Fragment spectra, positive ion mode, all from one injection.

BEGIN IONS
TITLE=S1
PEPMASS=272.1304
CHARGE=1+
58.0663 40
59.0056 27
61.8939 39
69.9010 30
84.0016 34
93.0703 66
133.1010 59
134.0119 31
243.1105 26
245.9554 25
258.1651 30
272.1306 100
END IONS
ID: Ion formula C13H22NO3S+; adduct and structure open. This scan alone may not settle the call. It comes off at 195 s.

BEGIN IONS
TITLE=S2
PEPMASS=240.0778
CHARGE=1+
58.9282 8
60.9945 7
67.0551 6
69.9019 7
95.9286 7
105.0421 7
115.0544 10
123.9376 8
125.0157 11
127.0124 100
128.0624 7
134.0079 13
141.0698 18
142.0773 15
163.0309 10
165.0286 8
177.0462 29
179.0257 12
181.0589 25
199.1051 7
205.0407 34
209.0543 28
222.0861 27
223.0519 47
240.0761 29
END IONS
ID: Best ion formula, uncertain: C12H15ClNO2+. This spectrum alone may not be enough to confirm it. It comes off at 198 s.

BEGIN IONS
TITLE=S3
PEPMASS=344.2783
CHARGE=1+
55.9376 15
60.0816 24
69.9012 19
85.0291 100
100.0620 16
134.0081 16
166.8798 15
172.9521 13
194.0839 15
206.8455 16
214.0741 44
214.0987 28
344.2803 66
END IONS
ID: Best ion formula, uncertain: C19H38NO4+. Much of the strong signal is not assigned to this ion. It comes off at 202 s.

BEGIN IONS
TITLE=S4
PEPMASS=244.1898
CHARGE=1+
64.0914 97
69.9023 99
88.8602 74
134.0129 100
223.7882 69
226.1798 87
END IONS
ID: Ion formula C13H26NO3+; adduct and structure open. Another ion of the same compound would help confirm this. Much of the strong signal is not assigned to this ion. It comes off at 205 s.

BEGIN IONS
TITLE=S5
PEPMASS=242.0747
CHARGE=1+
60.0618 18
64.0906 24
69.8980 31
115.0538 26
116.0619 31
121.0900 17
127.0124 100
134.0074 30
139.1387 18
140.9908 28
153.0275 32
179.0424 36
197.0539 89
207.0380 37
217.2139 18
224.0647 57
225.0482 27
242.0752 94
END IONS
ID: Best ion formula, uncertain: C12H15ClNO2+. The selected precursor is its M+2 isotope peak. It comes off at 208 s.

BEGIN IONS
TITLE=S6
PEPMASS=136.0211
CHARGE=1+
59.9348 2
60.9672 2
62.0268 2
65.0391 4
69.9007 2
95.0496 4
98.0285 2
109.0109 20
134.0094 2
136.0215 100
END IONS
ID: Ion formula C7H6NS+; adduct and structure open. This scan alone may not settle the call. It comes off at 215 s.
Peaks:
- 136.0215 precursor
- 109.0109 C6H5S+ (loss of HCN)
- 65.0391 C5H5+ (loss of C2HNS)

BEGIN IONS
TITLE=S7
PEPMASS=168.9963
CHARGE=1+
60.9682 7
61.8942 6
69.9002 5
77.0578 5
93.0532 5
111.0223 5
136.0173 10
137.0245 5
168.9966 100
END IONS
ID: Best ion formula, uncertain: C7H6NS2+. The selected precursor is its M+1 isotope peak. It comes off at 216 s.

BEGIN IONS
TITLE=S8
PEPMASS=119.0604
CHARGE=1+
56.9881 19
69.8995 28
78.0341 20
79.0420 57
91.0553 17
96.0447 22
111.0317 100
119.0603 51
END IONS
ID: Unassigned. It comes off at 279 s.

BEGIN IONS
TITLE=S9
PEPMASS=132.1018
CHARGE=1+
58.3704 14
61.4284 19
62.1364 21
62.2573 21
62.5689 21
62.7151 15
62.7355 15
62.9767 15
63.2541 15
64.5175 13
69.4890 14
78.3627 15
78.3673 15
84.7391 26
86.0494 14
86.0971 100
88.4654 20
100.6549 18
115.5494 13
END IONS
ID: Ion C6H14NO2+, likely [M+H]+ of C6H13NO2; structure open. Much of the strong signal is not assigned to this ion. It comes off at 473 s.

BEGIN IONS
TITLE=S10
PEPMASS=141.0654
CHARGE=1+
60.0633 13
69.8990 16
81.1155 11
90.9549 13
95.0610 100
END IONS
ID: Ion C6H9N2O2+, likely [M+H]+ of C6H8N2O2; structure open. It comes off at 473 s.
Candidates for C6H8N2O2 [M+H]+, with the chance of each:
- 0.20 Methylimidazoleacetic acid, Cn1cnc(CC(=O)O)c1
- 0.09 Cc1ncc(CO)[nH]c1=O (in silico)
- 0.71 other
Peaks:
- 95.0610 C5H7N2+ (loss of CH2O2)

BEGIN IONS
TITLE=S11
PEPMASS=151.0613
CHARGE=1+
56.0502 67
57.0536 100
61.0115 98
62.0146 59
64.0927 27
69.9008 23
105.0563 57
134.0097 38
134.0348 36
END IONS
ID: Neutral losses: NH3 to 134.0348, CH2O2 to 105.0563. It comes off at 520 s.

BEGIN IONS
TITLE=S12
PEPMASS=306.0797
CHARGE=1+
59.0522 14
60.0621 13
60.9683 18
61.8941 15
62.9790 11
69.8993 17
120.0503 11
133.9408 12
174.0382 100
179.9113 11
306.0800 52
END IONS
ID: Ion formula C10H13N5NaO5+; adduct and structure open. Another ion of the same compound would help confirm this. It comes off at 546 s.

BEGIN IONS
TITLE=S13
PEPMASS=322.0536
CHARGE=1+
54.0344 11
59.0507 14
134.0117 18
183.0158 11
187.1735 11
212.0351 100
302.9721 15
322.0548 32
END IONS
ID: Candidate ion formulas, none certain: C14H12NO8+ (score 0.17, explains 52%). It comes off at 553 s.

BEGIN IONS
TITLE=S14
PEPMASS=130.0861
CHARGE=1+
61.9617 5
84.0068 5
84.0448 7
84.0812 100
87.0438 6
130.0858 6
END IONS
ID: Ion C6H12NO2+, likely [M+H]+ of C6H11NO2; structure open. It comes off at 555 s.
Candidates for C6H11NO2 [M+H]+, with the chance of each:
- 0.32 cycloleucine, NC1(C(=O)O)CCCC1
- 0.68 other
Peaks:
- 130.0858 precursor
- 87.0438 C4H7O2+ (loss of C2H5N)
- 84.0812 C5H10N+ (loss of CH2O2)
- 84.0448 C4H6NO+ (loss of C2H6O)

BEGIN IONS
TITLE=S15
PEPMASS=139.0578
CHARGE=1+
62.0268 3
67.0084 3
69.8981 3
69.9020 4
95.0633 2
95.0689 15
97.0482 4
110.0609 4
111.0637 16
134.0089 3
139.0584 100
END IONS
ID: Ion formula C7H8NO2+; adduct and structure open. The selected precursor is its M+1 isotope peak. It comes off at 585 s.

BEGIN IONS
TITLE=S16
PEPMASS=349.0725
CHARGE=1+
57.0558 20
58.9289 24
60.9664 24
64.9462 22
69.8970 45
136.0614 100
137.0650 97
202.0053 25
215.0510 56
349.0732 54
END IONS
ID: Ion formula C10H15N5O7P+; adduct and structure open. The selected precursor is its M+1 isotope peak. It comes off at 614 s.

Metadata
Species: Mus musculus
Instrument: Thermo Q Exactive Orbitrap
Study design: Mouse pups with oxygen-induced retinopathy were given L-serine or vehicle by intraperitoneal injection from postnatal day 12 to 16. Retinas were collected at postnatal day 17 for metabolomics to test how serine supplementation changes retinal metabolism.
Preparation in this study: Retinas extracted in 80% methanol with isotope-labelled amino acid standards, bead homogenized, dried, reconstituted in water. Z-HILIC/pHILIC column, pH 9 gradient, Q Exactive Orbitrap with polarity switching.
Time: postnatal day 17
Health: oxygen-induced retinopathy
Treatment: vehicle (PBS)
Material: retina
Strain: C57BL/6J
Title: Exogenous L-serine supply protects against retinopathy of prematurity in a murine model
Repository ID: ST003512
